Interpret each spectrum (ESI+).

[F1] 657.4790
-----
    465.5662		72
    184.0734		96
    182.8554		51
    176.1368		60
    175.1325		113 [C9H19O3+]
    117.0910		999 [C6H13O2+]
    115.9638		71
    115.0756		106 [C6H11O2+]
    101.0601		53 [C5H9O2+]
    99.0806		54 [C6H11O+]
    91.9242		58
    89.0597		92 [C4H9O2+]
-----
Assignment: Likely PPG (11), CC(O)COC(C)COC(C)COC(C)COC(C)COC(C)COC(C)COC(C)COC(C)COC(C)COC(C)CO (C33H68O12, [M+H]+). Class: Organooxygen compounds. Retention time: 123 s.
Chance of each structure for C33H68O12 [M+H]+: PPG (11), CC(O)COC(C)COC(C)COC(C)COC(C)COC(C)COC(C)COC(C)COC(C)COC(C)COC(C)CO, p=0.80; none of these, p=0.20

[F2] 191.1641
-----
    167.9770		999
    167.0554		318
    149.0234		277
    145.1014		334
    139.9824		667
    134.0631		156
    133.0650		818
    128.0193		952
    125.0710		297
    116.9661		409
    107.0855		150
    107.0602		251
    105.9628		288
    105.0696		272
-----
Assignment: Ion formula probably C10H23O3+. This spectrum alone may not be enough to confirm it. Much of the strong signal is not assigned to this ion. Retention time: 100 s.

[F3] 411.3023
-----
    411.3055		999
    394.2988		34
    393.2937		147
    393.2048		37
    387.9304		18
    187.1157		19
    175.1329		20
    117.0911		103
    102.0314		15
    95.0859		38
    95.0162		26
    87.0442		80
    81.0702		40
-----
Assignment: Precursor loses H2O to 393.2937. Formula candidates: C24H44O3P+, score 0.12; C23H43N2O2S+, score 0.10. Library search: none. Retention time: 103 s.

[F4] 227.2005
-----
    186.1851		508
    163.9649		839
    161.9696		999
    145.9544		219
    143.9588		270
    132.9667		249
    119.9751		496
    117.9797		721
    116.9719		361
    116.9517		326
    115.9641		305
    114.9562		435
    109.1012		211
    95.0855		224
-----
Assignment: Likely formula C14H26O2 ([M+H]+, ion C14H27O2+). Much of the strong signal is not assigned to this ion. Retention time: 124 s.

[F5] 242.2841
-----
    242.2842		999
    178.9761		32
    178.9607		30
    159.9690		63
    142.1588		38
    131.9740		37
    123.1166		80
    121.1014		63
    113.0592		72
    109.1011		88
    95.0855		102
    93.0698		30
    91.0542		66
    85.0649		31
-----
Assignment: Composition C16H36N+; not identified further. Retention time: 104 s.

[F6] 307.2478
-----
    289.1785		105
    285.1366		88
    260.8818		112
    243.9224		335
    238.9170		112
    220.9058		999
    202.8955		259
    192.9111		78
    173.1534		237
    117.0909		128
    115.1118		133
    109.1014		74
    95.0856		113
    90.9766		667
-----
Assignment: Formula: undetermined. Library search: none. Retention time: 119 s.

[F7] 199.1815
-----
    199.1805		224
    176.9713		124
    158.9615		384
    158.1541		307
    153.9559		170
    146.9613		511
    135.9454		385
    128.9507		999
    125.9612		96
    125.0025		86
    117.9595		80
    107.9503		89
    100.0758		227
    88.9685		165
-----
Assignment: Ion formula probably C11H23N2O+. Another ion of the same compound would help confirm this. Much of the strong signal is not assigned to this ion. Retention time: 94 s.

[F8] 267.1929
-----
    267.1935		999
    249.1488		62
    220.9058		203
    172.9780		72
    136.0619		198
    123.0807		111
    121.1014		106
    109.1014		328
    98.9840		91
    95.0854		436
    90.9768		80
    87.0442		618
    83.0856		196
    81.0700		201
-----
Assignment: Formula candidates: C14H28NaO3+, score 0.08. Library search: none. Retention time: 100 s.

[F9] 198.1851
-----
    198.1852		169 [C12H24NO+ precursor]
    158.1541		999 [C9H20NO+ (C3H4 lost)]
    158.0032		180
    135.1170		124 [C10H15+ (C2H9NO lost)]
    133.9745		141
    125.0025		313
    121.1011		223 [C9H13+ (C3H11NO lost)]
    115.9643		674
    113.9635		196
    106.9918		167
    100.0757		589 [C5H10NO+ (C7H14 lost)]
    95.0856		226 [C7H11+]
    83.0856		150 [C6H11+]
    81.0701		145 [C6H9+]
-----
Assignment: Likely formula C12H23NO ([M+H]+, ion C12H24NO+). Retention time: 99 s.
Chance of each structure: Azacyclotridecan-2-one, O=C1CCCCCCCCCCCN1 as [M+H]+, p=0.26; 3-hydroxydodecanamide, CCCCCCCCCC(O)CC(N)=O as [M+H-H2O]+, p=0.04; none of these, p=0.70

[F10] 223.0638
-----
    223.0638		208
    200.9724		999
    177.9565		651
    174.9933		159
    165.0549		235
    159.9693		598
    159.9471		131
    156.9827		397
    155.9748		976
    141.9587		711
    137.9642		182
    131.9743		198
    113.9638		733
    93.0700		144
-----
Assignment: Likely inorganic or metal-containing ion. Retention time: 109 s.

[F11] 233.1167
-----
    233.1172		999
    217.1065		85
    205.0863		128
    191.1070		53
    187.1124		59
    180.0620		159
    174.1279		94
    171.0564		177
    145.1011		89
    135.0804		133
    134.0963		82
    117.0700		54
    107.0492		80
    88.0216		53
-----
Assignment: Ion formula probably C14H17O3+. Retention time: 96 s.

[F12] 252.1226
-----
    252.1227		999 [C13H18NO4+ precursor]
    225.0951		118
    224.0918		778 [C11H14NO4+ (C2H4 lost)]
    210.0756		32
    197.0641		78
    196.0603		835 [C9H10NO4+ (C4H8 lost)]
    178.0499		33 [C9H8NO3+ (C4H10O lost)]
    123.1165		21
    121.1011		20
    109.1011		32
    104.1069		37 [C5H14NO+]
    98.9843		94
    95.0856		40 [C7H11+]
    81.0701		23
-----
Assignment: Likely CCOC(=O)c1cc(C(=O)OCC)c(C)nc1C (C13H17NO4, [M+H]+). Class: Pyridines and derivatives. Retention time: 117 s.
Chance of each structure for C13H17NO4 [M+H]+: CCOC(=O)c1cc(C(=O)OCC)c(C)nc1C, p=0.71; diethyl 2-ethylpyridine-3,5-dicarboxylate, CCOC(=O)c1cnc(CC)c(C(=O)OCC)c1, p=0.08; none of these, p=0.21

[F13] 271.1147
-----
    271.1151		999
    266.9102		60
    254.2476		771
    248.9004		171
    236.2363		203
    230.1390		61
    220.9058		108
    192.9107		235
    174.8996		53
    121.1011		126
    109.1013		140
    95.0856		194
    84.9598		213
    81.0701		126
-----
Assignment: Formula: undetermined. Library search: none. Retention time: 94 s.

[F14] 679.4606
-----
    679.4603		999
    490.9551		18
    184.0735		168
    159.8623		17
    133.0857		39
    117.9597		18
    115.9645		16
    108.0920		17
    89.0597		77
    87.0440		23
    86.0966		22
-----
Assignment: Formula: undetermined. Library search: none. Retention time: 123 s.

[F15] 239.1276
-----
    181.1220		50 [C11H17O2+ (C2H2O2 lost)]
    167.9930		82
    164.0787		114
    163.1117		48 [C11H15O+ (C2H4O3 lost)]
    163.0754		999 [C10H11O2+ (C3H8O2 lost)]
    133.0859		49 [C6H13O3+]
    123.0804		466 [C8H11O+]
    121.1010		128 [C9H13+]
    109.1011		52 [C8H13+]
    106.0370		61
    105.0335		951 [C7H5O+]
    101.0598		63 [C5H9O2+]
    89.0599		113 [C4H9O2+]
    81.0700		47 [C6H9+]
-----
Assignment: Ion formula probably C13H19O4+. This spectrum alone may not be enough to confirm it. Retention time: 102 s.

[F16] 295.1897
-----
    295.1903		266 [C17H27O4+ precursor]
    239.1277		242 [C13H19O4+ (C4H8 lost)]
    222.1204		168
    221.1173		999 [C13H17O3+ (C4H10O lost)]
    203.1061		132
    193.1225		360 [C12H17O2+]
    175.1111		276 [C12H15O+]
    139.1114		232 [C9H15O+]
    133.1012		140 [C10H13+]
    109.1012		141 [C8H13+]
    101.0234		311 [C4H5O3+]
    95.0491		123 [C6H7O+]
    85.0285		737 [C4H5O2+]
    83.0855		159 [C6H11+]
-----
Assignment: Likely formula C17H26O4 ([M+H]+, ion C17H27O4+). Retention time: 119 s.

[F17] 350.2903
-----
    310.2357		286
    297.2415		130 [C18H33O3+ (2 H2O + NH3 lost)]
    280.2347		228
    279.2318		999 [C18H31O2+ (H9NO3 lost)]
    261.2214		143 [C18H29O+ (H11NO4 lost)]
    187.1329		108 [C10H19O3+]
    135.1167		139 [C10H15+]
    123.1170		110 [C9H15+]
    121.1013		121 [C9H13+]
    113.0961		134 [C7H13O+]
    109.1012		200 [C8H13+]
    95.0855		210 [C7H11+]
    85.1012		122 [C6H13+]
    81.0701		267 [C6H9+]
-----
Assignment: Likely formula C18H36O5 ([M+NH4]+, ion C18H40NO5+). Class: Fatty Acyls. Retention time: 112 s.

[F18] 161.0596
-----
    161.0598		809 [C10H9O2+ precursor]
    144.0530		121
    143.0492		999 [C10H7O+ (H2O lost)]
    139.0273		46
    138.9863		56
    133.0649		218 [C9H9O+ (CO lost)]
    131.9744		102
    129.0700		43
    118.0732		73
    117.0698		572 [C9H9+ (CO2 lost)]
    115.0543		452 [C9H7+ (CH2O2 lost)]
    113.9638		188
    91.0544		46 [C7H7+ (C3H2O2 lost)]
    84.9600		90
-----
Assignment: Likely formula C10H8O2 ([M+H]+, ion C10H9O2+). Retention time: 96 s.

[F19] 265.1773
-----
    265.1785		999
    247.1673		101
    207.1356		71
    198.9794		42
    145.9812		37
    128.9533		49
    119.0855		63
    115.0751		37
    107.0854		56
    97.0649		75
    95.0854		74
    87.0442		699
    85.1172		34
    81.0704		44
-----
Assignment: Precursor loses H2O to 247.1673. Formula candidates: C14H26NaO3+, score 0.20. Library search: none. Retention time: 103 s.

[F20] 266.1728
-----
    266.1725		999 [C13H25NNaO3+ precursor]
    243.1001		35
    220.9062		41
    175.0014		56
    123.1165		33 [C9H15+]
    123.0802		36 [C8H11O+]
    121.1013		37 [C9H13+]
    109.1013		59 [C8H13+]
    98.9844		31
    95.0855		75 [C7H11+]
    93.0700		33 [C7H9+]
    87.0442		262 [C4H7O2+]
    83.0859		32 [C6H11+]
    81.0703		43 [C6H9+]
-----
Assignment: Ion formula probably C13H25NNaO3+. Another ion of the same compound would help confirm this. Retention time: 99 s.

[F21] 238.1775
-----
    238.1777		999 [C12H25NNaO2+ precursor]
    179.1069		256
    172.9777		304
    163.0754		972
    137.0960		222 [C9H13O+]
    133.0861		306
    123.0804		501 [C8H11O+]
    121.1012		240 [C9H13+]
    109.1011		330 [C8H13+]
    105.0334		847
    95.0856		367 [C7H11+]
    90.9768		255
    89.0597		451
    81.0700		261 [C6H9+]
-----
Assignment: Composition C12H25NNaO2+; not identified further. Another ion of the same compound would help confirm this. Retention time: 94 s.

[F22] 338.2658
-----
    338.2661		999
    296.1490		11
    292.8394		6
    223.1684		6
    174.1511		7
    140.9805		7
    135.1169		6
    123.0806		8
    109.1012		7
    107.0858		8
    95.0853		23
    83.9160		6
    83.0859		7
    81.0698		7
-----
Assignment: Formula: undetermined. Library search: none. Retention time: 117 s.

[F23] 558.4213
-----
    541.3951		27
    448.3513		31
    447.3476		91
    309.2274		20
    291.2162		39
    251.1851		24
    233.1749		176 [C12H25O4+]
    176.1364		38
    175.1330		409 [C9H19O3+]
    118.0944		43
    117.0910		999 [C6H13O2+]
    115.0754		128 [C6H11O2+]
    101.0960		40 [C6H13O+]
    99.0805		40 [C6H11O+]
-----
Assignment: Tentatively PPG (9), CC(O)COC(C)COC(C)COC(C)COC(C)COC(C)COC(C)COC(C)COC(C)CO or a related isomer (C27H56O10, [M+NH4]+). Class: Organooxygen compounds. Retention time: 111 s.
Chance of each structure for C27H56O10 [M+NH4]+: PPG (9), CC(O)COC(C)COC(C)COC(C)COC(C)COC(C)COC(C)COC(C)COC(C)CO, p=0.42; none of these, p=0.58

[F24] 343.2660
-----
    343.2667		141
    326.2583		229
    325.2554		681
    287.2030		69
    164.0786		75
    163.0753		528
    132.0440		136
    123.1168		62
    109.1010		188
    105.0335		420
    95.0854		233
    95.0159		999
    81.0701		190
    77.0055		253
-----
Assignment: Precursor loses H2O to 325.2554. Formula candidates: C20H39O2S+, score 0.24. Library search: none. Retention time: 121 s.

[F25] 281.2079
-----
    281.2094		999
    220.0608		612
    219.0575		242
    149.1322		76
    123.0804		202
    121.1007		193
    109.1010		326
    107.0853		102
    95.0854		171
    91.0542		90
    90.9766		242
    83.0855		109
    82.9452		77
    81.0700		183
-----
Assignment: Formula: undetermined. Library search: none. Retention time: 107 s.

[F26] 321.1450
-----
    321.1452		999 [C16H21N2O5+ precursor]
    290.9338		26
    283.9153		27
    184.8893		42
    110.1446		26
    109.1011		32 [C8H13+]
    97.1008		25 [C7H13+]
    95.0856		41 [C7H11+]
    91.0544		33 [C7H7+]
    81.0701		22 [C6H9+]
    76.9321		31
-----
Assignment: Ion formula probably C16H21N2O5+. Another ion of the same compound would help confirm this. Retention time: 110 s.

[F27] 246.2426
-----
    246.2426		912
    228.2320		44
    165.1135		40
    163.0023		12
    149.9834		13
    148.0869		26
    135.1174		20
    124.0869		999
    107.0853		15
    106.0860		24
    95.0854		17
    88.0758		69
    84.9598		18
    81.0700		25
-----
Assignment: Composition C14H32NO2+; not identified further. Retention time: 95 s.

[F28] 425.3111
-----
    288.9216		79
    278.7122		56
    232.9270		67
    220.9347		349
    175.1327		244 [C9H19O3+]
    121.1017		51 [C9H13+]
    117.0911		999 [C6H13O2+]
    115.0755		80 [C6H11O2+]
    109.1012		101 [C8H13+]
    107.0855		73 [C8H11+]
    95.0857		115 [C7H11+]
    90.9767		355
    81.0701		70 [C6H9+]
-----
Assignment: Likely PPG (7), CC(O)COC(C)COC(C)COC(C)COC(C)COC(C)COC(C)CO (C21H44O8, [M+H]+). Class: Organooxygen compounds. Retention time: 99 s.
Chance of each structure for C21H44O8 [M+H]+: PPG (7), CC(O)COC(C)COC(C)COC(C)COC(C)COC(C)COC(C)CO, p=0.76; CC(O)COCC(C)OCC(C)OCC(C)OCC(C)OCC(C)OCC(C)O, p=0.04; none of these, p=0.20

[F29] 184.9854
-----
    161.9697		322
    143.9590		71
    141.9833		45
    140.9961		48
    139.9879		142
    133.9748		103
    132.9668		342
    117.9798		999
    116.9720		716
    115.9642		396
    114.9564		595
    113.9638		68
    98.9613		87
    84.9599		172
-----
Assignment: Likely inorganic or metal-containing ion. Retention time: 115 s.

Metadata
Mass spectrometer: Q Exactive
Study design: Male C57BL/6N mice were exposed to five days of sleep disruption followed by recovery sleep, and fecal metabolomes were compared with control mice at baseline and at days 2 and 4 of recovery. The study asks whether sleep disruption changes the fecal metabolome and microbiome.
Run type: blank
Method: C18 UHPLC, Q Exactive, positive mode
Title: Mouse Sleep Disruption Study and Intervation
